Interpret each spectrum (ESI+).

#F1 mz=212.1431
MZ:120.0809 | rel_int:1.00 | ann:C8H10N+ (C7H8 lost)
MZ:135.0986 | rel_int:0.08
MZ:153.0656 | rel_int:0.14
MZ:157.0578 | rel_int:0.05
MZ:168.0823 | rel_int:0.08
MZ:168.1051 | rel_int:0.10
MZ:169.0894 | rel_int:0.22
MZ:170.0971 | rel_int:0.28 | ann:C12H12N+ (C3H6 lost)
MZ:172.1066 | rel_int:0.05
MZ:212.1419 | rel_int:0.72 | ann:C15H18N+ (precursor)
Assignment: C15H18N+; most likely C15H17N as [M+H]+. No structure assigned. Likely class: Benzene and substituted derivatives. A better scan would help confirm this. (p = 0.93). Retention time: 8.8 min.
Candidates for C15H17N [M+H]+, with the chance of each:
N-phenyl-4-propan-2-ylaniline, CC(C)c1ccc(Nc2ccccc2)cc1 (0.48)
other (0.52)

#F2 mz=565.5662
MZ:281.2962 | rel_int:0.29
MZ:282.2788 | rel_int:1.00 | ann:C18H36NO+
MZ:283.2828 | rel_int:0.17
MZ:284.2878 | rel_int:0.06
MZ:299.3047 | rel_int:0.13 | ann:C18H39N2O+
MZ:300.3117 | rel_int:0.07
MZ:309.3234 | rel_int:0.09
MZ:310.3096 | rel_int:0.69 | ann:C20H40NO+
MZ:311.3141 | rel_int:0.31
MZ:327.3381 | rel_int:0.06
Assignment: [M+H]+ of C36H72N2O2; probably N-[2-(hexadecanoylamino)ethyl]octadecanamide, CCCCCCCCCCCCCCCCCC(=O)NCCNC(=O)CCCCCCCCCCCCCCC or a near isomer. Likely class: Fatty Acyls. A better scan would help confirm this. (p = 0.74). Retention time: 8.9 min.
Candidates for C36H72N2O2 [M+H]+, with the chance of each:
N-[2-(hexadecanoylamino)ethyl]octadecanamide, CCCCCCCCCCCCCCCCCC(=O)NCCNC(=O)CCCCCCCCCCCCCCC (0.74)
other (0.26)

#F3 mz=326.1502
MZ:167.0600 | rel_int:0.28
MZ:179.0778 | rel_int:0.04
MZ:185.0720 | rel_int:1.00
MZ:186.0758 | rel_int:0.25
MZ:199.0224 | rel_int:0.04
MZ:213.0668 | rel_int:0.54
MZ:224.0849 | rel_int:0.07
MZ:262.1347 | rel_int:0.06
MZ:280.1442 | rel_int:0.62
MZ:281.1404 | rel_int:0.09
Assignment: Ion formula probably C18H20N3O3+. A better scan would help confirm this. Retention time: 8.9 min.

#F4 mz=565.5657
MZ:119.0916 | rel_int:0.06
MZ:215.1346 | rel_int:0.06
MZ:281.2937 | rel_int:0.06
MZ:282.2790 | rel_int:1.00 | ann:C18H36NO+
MZ:283.2802 | rel_int:0.29
MZ:299.3065 | rel_int:0.07
MZ:309.3232 | rel_int:0.09
MZ:310.3108 | rel_int:0.64 | ann:C20H40NO+
MZ:311.3107 | rel_int:0.14
MZ:327.3382 | rel_int:0.19
Assignment: [M+H]+ of C36H72N2O2; probably N-[2-(hexadecanoylamino)ethyl]octadecanamide, CCCCCCCCCCCCCCCCCC(=O)NCCNC(=O)CCCCCCCCCCCCCCC or a near isomer. Likely class: Fatty Acyls. A better scan would help confirm this. (p = 0.74). Retention time: 8.9 min.
Candidates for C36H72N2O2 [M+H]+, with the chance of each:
N-[2-(hexadecanoylamino)ethyl]octadecanamide, CCCCCCCCCCCCCCCCCC(=O)NCCNC(=O)CCCCCCCCCCCCCCC (0.74)
other (0.26)

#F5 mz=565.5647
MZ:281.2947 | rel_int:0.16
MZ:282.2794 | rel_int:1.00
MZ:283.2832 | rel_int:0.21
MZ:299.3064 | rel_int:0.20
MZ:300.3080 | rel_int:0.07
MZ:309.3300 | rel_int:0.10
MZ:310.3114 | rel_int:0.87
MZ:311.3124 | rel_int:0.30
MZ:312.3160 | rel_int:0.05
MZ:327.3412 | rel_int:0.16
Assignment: [M+H]+ of C36H72N2O2; probably N-[2-(hexadecanoylamino)ethyl]octadecanamide, CCCCCCCCCCCCCCCCCC(=O)NCCNC(=O)CCCCCCCCCCCCCCC or a near isomer. Retention time: 9.2 min.

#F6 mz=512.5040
MZ:102.0889 | rel_int:0.07
MZ:228.2332 | rel_int:0.14
MZ:229.2368 | rel_int:0.08
MZ:256.2640 | rel_int:1.00 | ann:C16H34NO+
MZ:257.2677 | rel_int:0.24
MZ:274.2754 | rel_int:0.16
MZ:283.2618 | rel_int:0.80 | ann:C18H35O2+
MZ:284.2632 | rel_int:0.19
MZ:311.2864 | rel_int:0.09
MZ:512.5008 | rel_int:0.40 | ann:C32H66NO3+ (precursor)
Assignment: The ion is C32H66NO3+. A better scan would help confirm this. (p = 0.94). Retention time: 9.3 min.

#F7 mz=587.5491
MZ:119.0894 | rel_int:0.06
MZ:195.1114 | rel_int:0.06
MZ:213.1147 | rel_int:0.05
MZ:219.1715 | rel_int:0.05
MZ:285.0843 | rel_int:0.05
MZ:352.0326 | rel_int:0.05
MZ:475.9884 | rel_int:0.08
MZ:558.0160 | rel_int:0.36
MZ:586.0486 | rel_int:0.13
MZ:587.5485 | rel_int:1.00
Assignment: The ion is C36H72N2NaO2+. This ion alone may not settle the call. Retention time: 9.3 min.

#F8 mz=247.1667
MZ:107.0604 | rel_int:0.06 | ann:C6H7N2+ (C6H12N4 lost)
MZ:120.0791 | rel_int:0.07
MZ:124.0873 | rel_int:1.00 | ann:C6H10N3+ (C6H9N3 lost)
MZ:148.0877 | rel_int:0.19
MZ:162.0789 | rel_int:0.06
MZ:165.1097 | rel_int:0.05
MZ:230.1546 | rel_int:0.09
MZ:231.1636 | rel_int:0.23
MZ:232.1666 | rel_int:0.07
MZ:245.1708 | rel_int:0.04
Assignment: The ion is C12H19N6+. A better scan would help confirm this. (p = 0.96). Retention time: 9.3 min.

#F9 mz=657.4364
MZ:163.1121 | rel_int:0.12 | ann:C11H15O+
MZ:219.1757 | rel_int:0.19
MZ:259.1703 | rel_int:0.23
MZ:267.1231 | rel_int:0.99 | ann:C14H19O5+
MZ:268.1267 | rel_int:0.14
MZ:323.1844 | rel_int:1.00 | ann:C18H27O5+
MZ:324.1867 | rel_int:0.22
MZ:415.1758 | rel_int:0.27 | ann:C23H27O7+
MZ:471.2386 | rel_int:0.17 | ann:C27H35O7+ (C12H26O lost)
MZ:527.2996 | rel_int:0.22 | ann:C31H43O7+ (C8H18O lost)
Assignment: [M+H]+ of C39H60O8; best candidate, uncertain: CC(C)(C)c1cc(CCC(=O)OCC(CO)(CO)COC(=O)CCc2cc(C(C)(C)C)c(O)c(C(C)(C)C)c2)cc(C(C)(C)C)c1O. Likely class: Benzene and substituted derivatives. (p = 0.64). Retention time: 9.4 min.
Candidates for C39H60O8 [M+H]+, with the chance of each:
CC(C)(C)c1cc(CCC(=O)OCC(CO)(CO)COC(=O)CCc2cc(C(C)(C)C)c(O)c(C(C)(C)C)c2)cc(C(C)(C)C)c1O (0.64)
CC(C)(C)c1cc(CCC(=O)OCC(C)(COC(=O)CCc2cc(C(C)(C)C)c(O)c(C(C)(C)C)c2)C(O)O)cc(C(C)(C)C)c1O (0.07)
other (0.29)

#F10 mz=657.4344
MZ:163.1113 | rel_int:0.04 | ann:C11H15O+
MZ:203.1064 | rel_int:0.10 | ann:C13H15O2+
MZ:259.1694 | rel_int:1.00 | ann:C17H23O2+
MZ:260.1734 | rel_int:0.20
MZ:267.1208 | rel_int:0.16
MZ:268.1253 | rel_int:0.04
MZ:323.1868 | rel_int:0.19
MZ:324.1868 | rel_int:0.04
MZ:415.1755 | rel_int:0.05 | ann:C23H27O7+
MZ:527.3006 | rel_int:0.05 | ann:C31H43O7+ (C8H18O lost)
Assignment: C39H61O8+; most likely C39H60O8 as [M+H]+. No structure assigned. (p = 0.77). Retention time: 9.4 min.
Candidates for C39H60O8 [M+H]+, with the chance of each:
CC(C)(C)c1cc(CCC(=O)OCC(CO)(CO)COC(=O)CCc2cc(C(C)(C)C)c(O)c(C(C)(C)C)c2)cc(C(C)(C)C)c1O (0.45)
CC(C)(C)c1cc(CCC(=O)OCC(C)(COC(=O)CCc2cc(C(C)(C)C)c(O)c(C(C)(C)C)c2)C(O)O)cc(C(C)(C)C)c1O (0.06)
CC(C)(C)c1cc(CCC(=O)OCOCCCOCOC(=O)CCc2cc(C(C)(C)C)c(O)c(C(C)(C)C)c2)cc(C(C)(C)C)c1O (0.04)
other (0.45)

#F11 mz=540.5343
MZ:102.0931 | rel_int:0.11
MZ:256.2629 | rel_int:1.00 | ann:C16H34NO+
MZ:257.2680 | rel_int:0.15
MZ:282.2796 | rel_int:0.53 | ann:C18H36NO+
MZ:283.2639 | rel_int:0.45
MZ:284.2901 | rel_int:0.43
MZ:311.2936 | rel_int:0.96 | ann:C20H39O2+
MZ:312.2953 | rel_int:0.21
MZ:411.1728 | rel_int:0.11
MZ:540.5338 | rel_int:0.55 | ann:C34H70NO3+ (precursor)
Assignment: Ion formula probably C34H70NO3+. A better scan would help confirm this. (p = 0.88). Retention time: 9.7 min.

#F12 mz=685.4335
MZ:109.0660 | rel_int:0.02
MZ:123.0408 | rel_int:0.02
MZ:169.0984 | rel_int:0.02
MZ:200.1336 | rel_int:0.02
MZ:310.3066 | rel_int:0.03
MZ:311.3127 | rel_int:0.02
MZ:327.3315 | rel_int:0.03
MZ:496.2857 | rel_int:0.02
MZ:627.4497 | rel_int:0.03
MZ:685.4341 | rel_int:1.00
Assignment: The ion is C42H63NaO4P+. This ion alone may not settle the call. Retention time: 9.7 min.

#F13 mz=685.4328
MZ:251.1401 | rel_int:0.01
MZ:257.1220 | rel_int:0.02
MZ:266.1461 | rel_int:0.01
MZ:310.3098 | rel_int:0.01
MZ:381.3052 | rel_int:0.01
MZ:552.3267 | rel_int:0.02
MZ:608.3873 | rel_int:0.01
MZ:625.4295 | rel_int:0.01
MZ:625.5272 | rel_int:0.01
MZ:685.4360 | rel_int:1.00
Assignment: Ion formula probably C42H63NaO4P+. This ion alone may not settle the call. Retention time: 9.8 min.

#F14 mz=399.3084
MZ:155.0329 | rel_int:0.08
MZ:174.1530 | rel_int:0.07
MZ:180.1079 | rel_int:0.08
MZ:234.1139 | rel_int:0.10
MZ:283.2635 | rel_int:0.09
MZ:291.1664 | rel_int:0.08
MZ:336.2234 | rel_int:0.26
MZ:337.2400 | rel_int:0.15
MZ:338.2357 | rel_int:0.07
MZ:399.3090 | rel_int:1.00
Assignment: No annotation. Retention time: 9.8 min.

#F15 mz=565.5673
MZ:281.2921 | rel_int:0.16
MZ:282.2778 | rel_int:1.00 | ann:C18H36NO+
MZ:283.2830 | rel_int:0.19
MZ:299.3063 | rel_int:0.27 | ann:C18H39N2O+
MZ:309.3230 | rel_int:0.17
MZ:310.3102 | rel_int:0.86 | ann:C20H40NO+
MZ:311.3144 | rel_int:0.17
MZ:327.3367 | rel_int:0.14 | ann:C20H43N2O+
MZ:328.3470 | rel_int:0.06
MZ:563.3687 | rel_int:0.08
Assignment: Ion formula probably C36H73N2O2+. A better scan would help confirm this. (p = 0.72). Retention time: 9.8 min.
Candidates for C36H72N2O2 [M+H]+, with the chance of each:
N-[2-(hexadecanoylamino)ethyl]octadecanamide, CCCCCCCCCCCCCCCCCC(=O)NCCNC(=O)CCCCCCCCCCCCCCC (0.48)
other (0.52)

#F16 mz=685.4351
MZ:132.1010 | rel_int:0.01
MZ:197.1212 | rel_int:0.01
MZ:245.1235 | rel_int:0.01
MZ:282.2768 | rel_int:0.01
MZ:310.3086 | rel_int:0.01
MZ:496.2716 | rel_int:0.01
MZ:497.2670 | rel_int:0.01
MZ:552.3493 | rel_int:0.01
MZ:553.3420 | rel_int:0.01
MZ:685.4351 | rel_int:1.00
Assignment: Ion formula probably C42H63NaO4P+. This ion alone may not settle the call. Retention time: 9.8 min.

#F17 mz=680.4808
MZ:439.2037 | rel_int:0.20 | ann:C26H32O4P+
MZ:440.2097 | rel_int:0.08
MZ:495.2662 | rel_int:1.00 | ann:C30H40O4P+ (C12H27N lost)
MZ:496.2651 | rel_int:0.25
MZ:497.2724 | rel_int:0.09
MZ:551.3260 | rel_int:0.69 | ann:C34H48O4P+ (C8H19N lost)
MZ:552.3288 | rel_int:0.23
MZ:607.3912 | rel_int:0.53 | ann:C38H56O4P+ (C4H11N lost)
MZ:608.3947 | rel_int:0.16
MZ:663.4512 | rel_int:0.24 | ann:C42H64O4P+ (NH3 lost)
Assignment: Likely Tris(2,4-di-tert-butylphenyl)phosphate, CC(C)(C)c1ccc(OP(=O)(Oc2ccc(C(C)(C)C)cc2C(C)(C)C)Oc2ccc(C(C)(C)C)cc2C(C)(C)C)c(C(C)(C)C)c1 (C42H63O4P, [M+NH4]+). Likely class: Organic phosphoric acids and derivatives. (p = 0.79). Retention time: 9.8 min.
Candidates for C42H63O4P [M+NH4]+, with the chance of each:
Tris(2,4-di-tert-butylphenyl)phosphate, CC(C)(C)c1ccc(OP(=O)(Oc2ccc(C(C)(C)C)cc2C(C)(C)C)Oc2ccc(C(C)(C)C)cc2C(C)(C)C)c(C(C)(C)C)c1 (0.79)
other (0.21)

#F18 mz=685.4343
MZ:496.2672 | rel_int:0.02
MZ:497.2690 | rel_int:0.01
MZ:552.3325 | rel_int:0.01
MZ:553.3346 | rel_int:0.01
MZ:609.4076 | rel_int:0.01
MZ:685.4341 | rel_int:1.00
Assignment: Ion formula probably C42H63NaO4P+. This ion alone may not settle the call. Retention time: 9.8 min.

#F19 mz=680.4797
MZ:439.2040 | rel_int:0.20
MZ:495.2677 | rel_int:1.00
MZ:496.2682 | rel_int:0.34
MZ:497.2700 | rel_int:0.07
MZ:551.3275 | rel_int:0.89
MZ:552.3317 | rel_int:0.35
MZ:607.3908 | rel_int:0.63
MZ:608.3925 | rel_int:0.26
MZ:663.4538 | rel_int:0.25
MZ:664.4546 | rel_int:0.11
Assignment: The ion is C42H67NO4P+. Retention time: 9.8 min.

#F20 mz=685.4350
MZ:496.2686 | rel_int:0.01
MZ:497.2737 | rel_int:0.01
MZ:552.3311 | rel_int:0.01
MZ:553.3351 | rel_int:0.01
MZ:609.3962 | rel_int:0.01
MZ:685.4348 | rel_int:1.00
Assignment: Ion formula probably C42H63NaO4P+. This ion alone may not settle the call. Retention time: 9.9 min.

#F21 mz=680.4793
MZ:439.2028 | rel_int:0.23 | ann:C26H32O4P+
MZ:495.2660 | rel_int:1.00 | ann:C30H40O4P+ (C12H27N lost)
MZ:496.2689 | rel_int:0.28
MZ:551.3285 | rel_int:0.98 | ann:C34H48O4P+ (C8H19N lost)
MZ:552.3330 | rel_int:0.32
MZ:607.3915 | rel_int:0.65 | ann:C38H56O4P+ (C4H11N lost)
MZ:608.3947 | rel_int:0.24
MZ:609.3975 | rel_int:0.06
MZ:663.4526 | rel_int:0.27 | ann:C42H64O4P+ (NH3 lost)
MZ:664.4562 | rel_int:0.12
Assignment: Likely Tris(2,4-di-tert-butylphenyl)phosphate, CC(C)(C)c1ccc(OP(=O)(Oc2ccc(C(C)(C)C)cc2C(C)(C)C)Oc2ccc(C(C)(C)C)cc2C(C)(C)C)c(C(C)(C)C)c1 (C42H63O4P, [M+NH4]+). Likely class: Organic phosphoric acids and derivatives. (p = 0.80). Retention time: 9.9 min.
Candidates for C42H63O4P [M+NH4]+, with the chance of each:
Tris(2,4-di-tert-butylphenyl)phosphate, CC(C)(C)c1ccc(OP(=O)(Oc2ccc(C(C)(C)C)cc2C(C)(C)C)Oc2ccc(C(C)(C)C)cc2C(C)(C)C)c(C(C)(C)C)c1 (0.80)
other (0.20)

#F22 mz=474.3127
MZ:250.0621 | rel_int:0.37 | ann:C12H13NO3P+
MZ:251.0654 | rel_int:0.05
MZ:306.1242 | rel_int:0.72 | ann:C16H21NO3P+ (C12H24 lost)
MZ:307.1283 | rel_int:0.16
MZ:362.1871 | rel_int:1.00 | ann:C20H29NO3P+ (C8H16 lost)
MZ:363.1901 | rel_int:0.24
MZ:364.1936 | rel_int:0.03
MZ:418.2496 | rel_int:0.12 | ann:C24H37NO3P+ (C4H8 lost)
MZ:419.2537 | rel_int:0.03
Assignment: Ion formula probably C28H45NO3P+. Likely class: Benzene and substituted derivatives. (p = 0.72). Retention time: 9.9 min.
Candidates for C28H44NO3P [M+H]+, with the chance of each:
CC(C)(C)c1ccc(OP(N)(=O)Oc2ccc(C(C)(C)C)cc2C(C)(C)C)c(C(C)(C)C)c1 (in silico) (0.18)
other (0.82)

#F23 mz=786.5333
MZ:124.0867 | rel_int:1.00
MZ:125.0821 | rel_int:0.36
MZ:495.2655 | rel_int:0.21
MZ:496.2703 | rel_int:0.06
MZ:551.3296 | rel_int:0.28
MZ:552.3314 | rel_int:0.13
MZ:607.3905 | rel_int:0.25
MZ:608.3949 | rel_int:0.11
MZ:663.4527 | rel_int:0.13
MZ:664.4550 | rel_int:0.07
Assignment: Low-mass fragments fit 125.0821 C5H9N4+, 124.0867 C6H10N3+. Retention time: 10.0 min.

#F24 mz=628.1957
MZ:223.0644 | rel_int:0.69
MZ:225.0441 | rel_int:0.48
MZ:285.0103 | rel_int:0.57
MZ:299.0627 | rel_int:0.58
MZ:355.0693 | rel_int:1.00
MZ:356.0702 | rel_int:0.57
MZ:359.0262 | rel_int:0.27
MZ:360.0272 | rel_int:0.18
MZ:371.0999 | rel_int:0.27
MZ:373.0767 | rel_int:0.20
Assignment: Likely siloxane background ion. (p = 0.95). Retention time: 10.2 min.

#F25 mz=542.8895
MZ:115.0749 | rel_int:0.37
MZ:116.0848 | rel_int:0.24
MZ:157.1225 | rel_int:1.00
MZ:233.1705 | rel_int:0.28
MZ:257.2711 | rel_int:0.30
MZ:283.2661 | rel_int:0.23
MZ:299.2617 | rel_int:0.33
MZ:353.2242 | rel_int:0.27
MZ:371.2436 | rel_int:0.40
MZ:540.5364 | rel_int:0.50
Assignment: Low-mass fragments fit 157.1225 C9H17O2+, 115.0749 C6H11O2+. Retention time: 10.2 min.

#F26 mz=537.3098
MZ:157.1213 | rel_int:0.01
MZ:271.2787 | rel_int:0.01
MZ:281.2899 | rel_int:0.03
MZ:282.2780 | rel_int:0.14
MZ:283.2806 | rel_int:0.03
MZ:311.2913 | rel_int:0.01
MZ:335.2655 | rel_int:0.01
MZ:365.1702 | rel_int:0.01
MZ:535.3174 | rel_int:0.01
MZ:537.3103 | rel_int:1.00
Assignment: Ion formula probably C31H47NaO4P+. This ion alone may not settle the call. Retention time: 10.2 min.

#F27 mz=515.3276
MZ:197.0378 | rel_int:0.13
MZ:215.0457 | rel_int:0.09 | ann:C9H12O4P+
MZ:291.0779 | rel_int:0.35 | ann:C15H16O4P+
MZ:292.0842 | rel_int:0.07
MZ:347.1392 | rel_int:0.74 | ann:C19H24O4P+ (C12H24 lost)
MZ:348.1447 | rel_int:0.15
MZ:403.2024 | rel_int:1.00 | ann:C23H32O4P+ (C8H16 lost)
MZ:404.2092 | rel_int:0.31 | ann:C23H33O4P+•
MZ:459.2672 | rel_int:0.16
MZ:460.2657 | rel_int:0.09
Assignment: C31H48O4P+; most likely C31H47O4P as [M+H]+. No structure assigned. (p = 0.89). Retention time: 10.3 min.
Candidates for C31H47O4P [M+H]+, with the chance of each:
CC(=O)CP(=O)(Oc1ccc(C(C)(C)C)cc1C(C)(C)C)Oc1ccc(C(C)(C)C)cc1C(C)(C)C (in silico) (0.06)
CC(C)(C)c1cc2c(c(C(C)(C)C)c1)OP(=O)(O)Oc1c(cc(C(C)(C)C)cc1C(C)(C)C)CCC2 (0.06)
other (0.88)

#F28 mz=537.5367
MZ:281.2946 | rel_int:0.15 | ann:C18H37N2+
MZ:282.2793 | rel_int:1.00 | ann:C18H36NO+
MZ:283.2813 | rel_int:0.16
MZ:284.2853 | rel_int:0.03
MZ:299.3037 | rel_int:0.17
Assignment: [M+H]+ of C34H68N2O2; a weak lead is N-[2-(hexadecanoylamino)ethyl]hexadecanamide, CCCCCCCCCCCCCCCC(=O)NCCNC(=O)CCCCCCCCCCCCCCC or something close to it. A better scan would help confirm this. (p = 0.53). Retention time: 10.4 min.
Candidates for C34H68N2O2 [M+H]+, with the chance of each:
N-[2-(hexadecanoylamino)ethyl]hexadecanamide, CCCCCCCCCCCCCCCC(=O)NCCNC(=O)CCCCCCCCCCCCCCC (0.53)
other (0.47)

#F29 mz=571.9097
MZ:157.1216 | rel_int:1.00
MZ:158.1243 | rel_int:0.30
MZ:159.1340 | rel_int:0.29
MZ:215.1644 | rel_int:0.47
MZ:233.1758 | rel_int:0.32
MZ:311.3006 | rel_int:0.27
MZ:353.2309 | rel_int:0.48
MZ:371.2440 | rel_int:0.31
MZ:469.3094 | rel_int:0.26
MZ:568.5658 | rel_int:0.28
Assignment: Low-mass fragments fit 157.1216 C9H17O2+. Retention time: 10.4 min.

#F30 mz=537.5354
MZ:256.2595 | rel_int:0.02
MZ:281.2948 | rel_int:0.15 | ann:C18H37N2+
MZ:282.2794 | rel_int:1.00 | ann:C18H36NO+
MZ:283.2813 | rel_int:0.22
MZ:284.2912 | rel_int:0.03
MZ:299.3075 | rel_int:0.18
Assignment: [M+H]+ of C34H68N2O2; a weak lead is N-[2-(hexadecanoylamino)ethyl]hexadecanamide, CCCCCCCCCCCCCCCC(=O)NCCNC(=O)CCCCCCCCCCCCCCC or something close to it. A better scan would help confirm this. (p = 0.70). Retention time: 10.4 min.
Candidates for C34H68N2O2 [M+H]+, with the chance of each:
N-[2-(hexadecanoylamino)ethyl]hexadecanamide, CCCCCCCCCCCCCCCC(=O)NCCNC(=O)CCCCCCCCCCCCCCC (0.70)
other (0.30)

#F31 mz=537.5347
MZ:281.2943 | rel_int:0.11 | ann:C18H37N2+
MZ:282.2786 | rel_int:1.00 | ann:C18H36NO+
MZ:283.2822 | rel_int:0.19
MZ:299.3046 | rel_int:0.12 | ann:C18H39N2O+
MZ:300.3087 | rel_int:0.03
Assignment: [M+H]+ of C34H68N2O2; a weak lead is N-[2-(hexadecanoylamino)ethyl]hexadecanamide, CCCCCCCCCCCCCCCC(=O)NCCNC(=O)CCCCCCCCCCCCCCC or something close to it. Likely class: Fatty Acyls. (p = 0.68). Retention time: 10.5 min.
Candidates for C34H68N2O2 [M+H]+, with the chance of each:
N-[2-(hexadecanoylamino)ethyl]hexadecanamide, CCCCCCCCCCCCCCCC(=O)NCCNC(=O)CCCCCCCCCCCCCCC (0.68)
other (0.32)

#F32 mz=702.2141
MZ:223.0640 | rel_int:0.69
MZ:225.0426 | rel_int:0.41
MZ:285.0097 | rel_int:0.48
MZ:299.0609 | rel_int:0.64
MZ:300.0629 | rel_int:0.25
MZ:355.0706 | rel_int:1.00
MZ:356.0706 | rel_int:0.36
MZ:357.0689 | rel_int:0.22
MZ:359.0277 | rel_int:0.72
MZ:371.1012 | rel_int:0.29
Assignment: Likely siloxane background ion. (p = 0.95). Retention time: 10.6 min.

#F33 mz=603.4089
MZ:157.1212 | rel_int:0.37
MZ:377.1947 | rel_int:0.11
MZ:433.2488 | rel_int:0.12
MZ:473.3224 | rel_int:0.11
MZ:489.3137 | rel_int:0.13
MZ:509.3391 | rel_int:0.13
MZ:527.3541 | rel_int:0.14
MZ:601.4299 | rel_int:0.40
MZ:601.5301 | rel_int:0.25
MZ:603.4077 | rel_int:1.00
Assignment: Ion formula probably C30H60NaO10+. A better scan would help confirm this. Retention time: 10.7 min.

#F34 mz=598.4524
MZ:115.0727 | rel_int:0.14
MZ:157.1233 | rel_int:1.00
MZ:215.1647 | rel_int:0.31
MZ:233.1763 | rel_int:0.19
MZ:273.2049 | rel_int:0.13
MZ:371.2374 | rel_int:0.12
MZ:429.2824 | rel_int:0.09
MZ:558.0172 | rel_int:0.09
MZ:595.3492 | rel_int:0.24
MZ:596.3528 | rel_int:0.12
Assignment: Ion formula probably C30H64NO10+. This ion alone may not settle the call. Retention time: 10.7 min.

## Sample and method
Organism: Cutibacterium acnes
Mass spectrometer: maXis
Run details: treatment: monoculture; method: C18 reversed phase, maXis Q-TOF, ESI positive; setting: anaerobic; material: culture XAD16 extract; extract: methanol-water (4:1); strain: KPA171202; medium: BHI with XAD16
Project: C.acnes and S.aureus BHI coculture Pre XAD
